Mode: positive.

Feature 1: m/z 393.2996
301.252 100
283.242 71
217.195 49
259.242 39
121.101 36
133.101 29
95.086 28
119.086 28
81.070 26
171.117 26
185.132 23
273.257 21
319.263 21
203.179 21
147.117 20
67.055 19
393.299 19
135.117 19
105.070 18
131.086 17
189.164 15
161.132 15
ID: Ion C24H41O4+, likely [M+H]+ of C24H40O4; structure open. Observed at 15.9 min.
Annotated peaks: 67.055 C5H7+; 81.070 C6H9+; 95.086 C7H11+; 105.070 C8H9+; 119.086 C9H11+; 121.101 C9H13+; 131.086 C10H11+; 133.101 C10H13+; 135.117 C10H15+; 147.117 C11H15+; 161.132 C12H17+; 171.117 C13H15+; 185.132 C14H17+; 189.164 C14H21+; 203.179 C15H23+ loss of C9H18O4; 217.195 C16H25+ loss of C8H16O4; 259.242 C19H31+ loss of C5H10O4; 393.299 C24H41O4+ precursor

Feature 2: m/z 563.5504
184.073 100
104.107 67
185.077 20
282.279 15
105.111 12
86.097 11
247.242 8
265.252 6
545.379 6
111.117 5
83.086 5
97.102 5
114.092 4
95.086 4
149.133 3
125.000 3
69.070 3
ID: Fragments with one fitting formula: 111.117 C8H15+, 104.107 C5H14NO+, 86.097 C5H12N+, 83.086 C6H11+. Observed at 15.9 min.

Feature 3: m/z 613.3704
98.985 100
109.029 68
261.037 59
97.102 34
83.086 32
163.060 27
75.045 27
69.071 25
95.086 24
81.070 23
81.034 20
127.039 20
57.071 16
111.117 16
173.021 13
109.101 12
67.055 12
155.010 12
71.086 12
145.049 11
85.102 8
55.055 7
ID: Fragments with one fitting formula: 127.039 C6H7O3+, 111.117 C8H15+, 109.101 C8H13+, 109.029 C6H5O2+, 97.102 C7H13+, 95.086 C7H11+, 85.102 C6H13+, 83.086 C6H11+, 81.070 C6H9+, 81.034 C5H5O+, 75.045 C3H7O2+, 71.086 C5H11+, 69.071 C5H9+, 67.055 C5H7+. Observed at 15.9 min.

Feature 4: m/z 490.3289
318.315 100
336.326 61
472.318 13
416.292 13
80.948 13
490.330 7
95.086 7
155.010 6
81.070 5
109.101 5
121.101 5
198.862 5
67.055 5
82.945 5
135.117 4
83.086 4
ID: Ion formula C25H49NO6P+; adduct and structure open. Observed at 15.9 min.

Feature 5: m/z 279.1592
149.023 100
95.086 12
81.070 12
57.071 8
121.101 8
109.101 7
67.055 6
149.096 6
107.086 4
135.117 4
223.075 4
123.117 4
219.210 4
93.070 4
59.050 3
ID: Ion C16H23O4+, likely [M+H]+ of C16H22O4; structure open. Likely class: Benzene and substituted derivatives. Observed at 15.9 min.
Possible structures for C16H22O4 [M+H]+ (probability): Dibutyl phthalate, CCCCOC(=O)c1ccccc1C(=O)OCCCC: 0.30; Diisobutyl phthalate, CC(C)COC(=O)c1ccccc1C(=O)OCC(C)C: 0.06; none of these: 0.64
Annotated peaks: 57.071 C4H9+; 67.055 C5H7+; 81.070 C6H9+ loss of C10H14O4; 95.086 C7H11+ loss of C9H12O4; 107.086 C8H11+ loss of C8H12O4; 109.101 C8H13+ loss of C8H10O4; 121.101 C9H13+ loss of C7H10O4; 135.117 C10H15+ loss of C6H8O4; 149.023 C8H5O3+ loss of C8H18O; 149.096 C10H13O+ loss of C6H10O3

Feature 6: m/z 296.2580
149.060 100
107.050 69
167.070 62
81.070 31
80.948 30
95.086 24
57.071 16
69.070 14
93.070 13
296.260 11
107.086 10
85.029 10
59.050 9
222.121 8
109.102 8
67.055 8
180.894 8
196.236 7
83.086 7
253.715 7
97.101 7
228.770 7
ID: Best ion formula, uncertain: C18H34NO2+. Observed at 15.9 min.

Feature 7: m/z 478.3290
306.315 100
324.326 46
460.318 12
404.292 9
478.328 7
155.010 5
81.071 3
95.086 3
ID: Ion formula C24H49NO6P+; adduct and structure open. Observed at 15.9 min.

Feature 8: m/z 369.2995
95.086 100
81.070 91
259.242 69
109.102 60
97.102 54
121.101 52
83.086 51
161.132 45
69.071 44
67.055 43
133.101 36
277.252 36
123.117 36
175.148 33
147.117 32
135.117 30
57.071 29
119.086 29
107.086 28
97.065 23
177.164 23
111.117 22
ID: Likely the lipid MG 19:2 (C22H40O4, [M+H]+). Observed at 16.0 min.
Annotated peaks: 57.071 C4H9+; 67.055 C5H7+; 69.071 C5H9+; 81.070 C6H9+; 83.086 C6H11+; 95.086 C7H11+; 97.065 C6H9O+; 97.102 C7H13+; 107.086 C8H11+; 109.102 C8H13+; 111.117 C8H15+; 119.086 C9H11+; 121.101 C9H13+; 123.117 C9H15+; 133.101 C10H13+; 135.117 C10H15+; 147.117 C11H15+; 161.132 C12H17+; 175.148 C13H19+ loss of C9H22O4; 177.164 C13H21+ loss of C9H20O4; 259.242 C19H31+ loss of C3H10O4

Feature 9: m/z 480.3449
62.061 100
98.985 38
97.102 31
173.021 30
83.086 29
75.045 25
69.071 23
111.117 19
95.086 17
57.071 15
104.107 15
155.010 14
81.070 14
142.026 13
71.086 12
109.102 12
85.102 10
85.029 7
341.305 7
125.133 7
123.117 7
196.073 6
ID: Likely the lipid LPE O-19:1 (C24H50NO6P, [M+H]+). Observed at 16.0 min.
Annotated peaks: 57.071 C4H9+; 62.061 C2H8NO+; 69.071 C5H9+; 71.086 C5H11+; 75.045 C3H7O2+; 81.070 C6H9+; 83.086 C6H11+; 85.029 C4H5O2+; 85.102 C6H13+; 95.086 C7H11+; 97.102 C7H13+; 98.985 H4O4P+; 104.107 C5H14NO+; 109.102 C8H13+; 111.117 C8H15+; 123.117 C9H15+; 125.133 C9H17+; 142.026 C2H9NO4P+; 155.010 C3H8O5P+; 173.021 C3H10O6P+; 196.073 C6H15NO4P+

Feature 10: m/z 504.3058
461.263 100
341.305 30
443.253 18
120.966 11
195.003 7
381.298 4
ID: Ion formula C23H48NNaO7P+; adduct and structure open. Observed at 16.0 min.

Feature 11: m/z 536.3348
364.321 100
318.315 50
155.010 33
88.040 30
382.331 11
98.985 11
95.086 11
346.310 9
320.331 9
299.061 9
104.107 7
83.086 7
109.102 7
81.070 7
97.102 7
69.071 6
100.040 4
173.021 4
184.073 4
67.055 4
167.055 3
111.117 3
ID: Best ion formula, uncertain: C26H51NO8P+. Observed at 16.0 min.

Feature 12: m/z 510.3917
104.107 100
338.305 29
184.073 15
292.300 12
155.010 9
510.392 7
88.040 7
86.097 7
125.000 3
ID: Ion C26H57NO6P+, likely [M+H]+ of C26H56NO6P; structure open. Observed at 16.0 min.
Annotated peaks: 86.097 C5H12N+; 88.040 C3H6NO2+; 104.107 C5H14NO+; 155.010 C3H8O5P+; 184.073 C5H15NO4P+; 510.392 C26H57NO6P+ precursor

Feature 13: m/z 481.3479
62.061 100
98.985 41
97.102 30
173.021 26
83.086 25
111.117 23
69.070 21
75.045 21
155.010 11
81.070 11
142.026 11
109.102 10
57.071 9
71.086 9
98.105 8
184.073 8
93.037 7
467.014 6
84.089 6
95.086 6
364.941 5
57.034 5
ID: Likely the lipid LPE O-19:1 (C24H50NO6P, [M+H]+). What was isolated is the M+1 isotope of that ion. Observed at 16.0 min.

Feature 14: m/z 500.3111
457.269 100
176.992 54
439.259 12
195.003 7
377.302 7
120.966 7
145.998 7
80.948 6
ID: Best ion formula, uncertain: C24H48NNaO6P+. Observed at 16.1 min.

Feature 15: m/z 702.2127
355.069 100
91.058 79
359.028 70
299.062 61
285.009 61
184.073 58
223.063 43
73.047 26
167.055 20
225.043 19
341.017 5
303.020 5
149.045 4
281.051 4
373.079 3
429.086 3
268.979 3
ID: Reads as siloxane background ion. Observed at 16.1 min.

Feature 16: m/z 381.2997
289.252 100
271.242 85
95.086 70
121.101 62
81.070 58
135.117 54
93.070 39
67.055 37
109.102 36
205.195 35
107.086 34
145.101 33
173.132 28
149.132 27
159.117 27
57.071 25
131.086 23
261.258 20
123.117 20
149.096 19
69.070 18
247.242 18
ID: Ion formula C23H41O4+; adduct and structure open. Observed at 16.2 min.
Annotated peaks: 57.071 C4H9+; 67.055 C5H7+; 69.070 C5H9+; 81.070 C6H9+; 93.070 C7H9+; 95.086 C7H11+; 107.086 C8H11+; 109.102 C8H13+; 121.101 C9H13+; 123.117 C9H15+; 131.086 C10H11+; 135.117 C10H15+; 145.101 C11H13+; 149.096 C10H13O+; 149.132 C11H17+; 159.117 C12H15+; 173.132 C13H17+; 205.195 C15H25+ loss of C8H16O4; 247.242 C18H31+ loss of C5H10O4; 261.258 C19H33+ loss of C4H8O4

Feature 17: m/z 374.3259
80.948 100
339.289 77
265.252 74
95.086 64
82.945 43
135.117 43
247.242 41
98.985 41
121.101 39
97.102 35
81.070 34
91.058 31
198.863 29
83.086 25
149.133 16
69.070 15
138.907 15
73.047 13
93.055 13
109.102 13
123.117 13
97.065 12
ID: Ion formula C21H44NO4+; adduct and structure open. Observed at 16.2 min.
Annotated peaks: 69.070 C5H9+; 81.070 C6H9+; 83.086 C6H11+; 93.055 C3H9O3+; 95.086 C7H11+; 97.065 C6H9O+; 97.102 C7H13+; 109.102 C8H13+; 121.101 C9H13+; 123.117 C9H15+; 135.117 C10H15+; 149.133 C11H17+; 247.242 C18H31+ loss of C3H13NO4; 265.252 C18H33O+ loss of C3H11NO3

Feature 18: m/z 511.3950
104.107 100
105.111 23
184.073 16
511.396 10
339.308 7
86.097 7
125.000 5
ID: A weak lead: PC O-18:0, C26H56NO6P, [M+H]+. What was isolated is the M+1 isotope of that ion. Observed at 16.2 min.

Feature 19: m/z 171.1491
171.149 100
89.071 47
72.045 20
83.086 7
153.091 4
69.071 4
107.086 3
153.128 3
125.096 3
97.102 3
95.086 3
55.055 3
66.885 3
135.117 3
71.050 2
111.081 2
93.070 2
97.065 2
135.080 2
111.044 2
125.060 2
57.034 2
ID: [M+H]+ of C9H18N2O; a weak lead is 3-Cyclohexyl-1,1-dimethylurea, CN(C)C(=O)NC1CCCCC1 or something close to it. Observed at 16.2 min.
Possible structures for C9H18N2O [M+H]+ (probability): 3-Cyclohexyl-1,1-dimethylurea, CN(C)C(=O)NC1CCCCC1: 0.31; none of these: 0.69
Annotated peaks: 55.055 C4H7+ loss of C5H12N2O; 69.071 C5H9+ loss of C4H10N2O; 71.050 C4H7O+ loss of C5H12N2; 72.045 C3H6NO+ loss of C6H13N; 83.086 C6H11+ loss of C3H8N2O; 89.071 C3H9N2O+ loss of C6H10; 93.070 C7H9+ loss of C2H10N2O; 95.086 C7H11+ loss of C2H8N2O; 97.102 C7H13+ loss of C2H6N2O; 107.086 C8H11+ loss of CH8N2O; 111.081 C7H11O+ loss of C2H8N2; 125.096 C8H13O+ loss of CH6N2; 171.149 C9H19N2O+ precursor

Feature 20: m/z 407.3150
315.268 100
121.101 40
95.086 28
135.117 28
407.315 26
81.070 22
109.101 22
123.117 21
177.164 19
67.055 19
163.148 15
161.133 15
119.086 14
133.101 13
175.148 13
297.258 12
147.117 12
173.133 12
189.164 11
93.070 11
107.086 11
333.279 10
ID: Ion formula C25H43O4+; adduct and structure open. Observed at 16.2 min.
Annotated peaks: 67.055 C5H7+; 81.070 C6H9+; 93.070 C7H9+; 95.086 C7H11+; 107.086 C8H11+; 109.101 C8H13+; 119.086 C9H11+; 121.101 C9H13+; 123.117 C9H15+; 133.101 C10H13+; 135.117 C10H15+; 147.117 C11H15+; 161.133 C12H17+; 163.148 C12H19+; 173.133 C13H17+; 175.148 C13H19+; 177.164 C13H21+; 189.164 C14H21+; 297.258 C22H33+ loss of C3H10O4; 333.279 C22H37O2+ loss of C3H6O2; 407.315 C25H43O4+ precursor

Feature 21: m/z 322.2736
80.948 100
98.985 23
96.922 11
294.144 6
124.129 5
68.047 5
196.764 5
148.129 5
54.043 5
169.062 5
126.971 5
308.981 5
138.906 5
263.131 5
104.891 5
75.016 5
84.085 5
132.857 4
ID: Best ion formula, uncertain: C20H36NO2+. Much of the strong signal is not assigned to this ion. Observed at 16.3 min.

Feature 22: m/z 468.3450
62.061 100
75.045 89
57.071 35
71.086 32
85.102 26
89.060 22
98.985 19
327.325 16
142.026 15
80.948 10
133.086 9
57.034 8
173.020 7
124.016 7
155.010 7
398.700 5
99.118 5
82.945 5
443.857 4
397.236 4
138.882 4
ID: A weak lead: LPE O-18:0, C23H50NO6P, [M+H]+. Observed at 16.3 min.
Annotated peaks: 57.034 C3H5O+; 57.071 C4H9+; 62.061 C2H8NO+; 71.086 C5H11+; 75.045 C3H7O2+; 85.102 C6H13+; 98.985 H4O4P+; 99.118 C7H15+; 124.016 C2H7NO3P+; 142.026 C2H9NO4P+; 155.010 C3H8O5P+; 173.020 C3H10O6P+

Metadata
Source given for the study: Bathymodiolus antarcticus|1684310
Acquired on: Q Exactive
Preparation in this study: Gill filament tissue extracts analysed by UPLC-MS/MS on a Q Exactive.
Run details: material: gill filament
Data set: MetaboLights MTBLS746 - GNPS Spatial metabolomics of in situ, host-microbe interactions (UPLC-MS/MS assay)
Repository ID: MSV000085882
